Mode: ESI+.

{"spectrum_id": 1, "parent_mz": 566.0959, "charge": "1+", "peakList": {"85.0288": [12, "C4H5O2+"], "90.9770": 7, "95.0857": [4, "C7H11+"], "97.0285": [6, "C5H5O2+"], "103.0545": [11, "C8H7+"], "113.0233": [4, "C5H5O3+"], "119.0493": [11, "C8H7O+"], "131.0340": [6, "C5H7O4+"], "141.0181": [6, "C6H5O4+"], "147.1166": [5, "C11H15+"], "226.9508": 13, "250.0858": [16, "C16H12NO2+"], "251.0895": 5, "292.0963": [100, "C18H14NO3+"], "293.0994": 22, "310.1067": [37, "C18H16NO4+"], "311.1100": 6, "372.0528": [35, "C18H14NO6S+"], "373.0573": 9, "390.0639": [24, "C18H16NO7S+"], "391.0662": 4, "468.1276": 8}}
Annotation: Best ion formula, uncertain: C24H24NO13S+. Observed at 193 s.

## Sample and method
Source: Homo sapiens
Acquired on: Q Exactive
This injection: material: blood plasma
Data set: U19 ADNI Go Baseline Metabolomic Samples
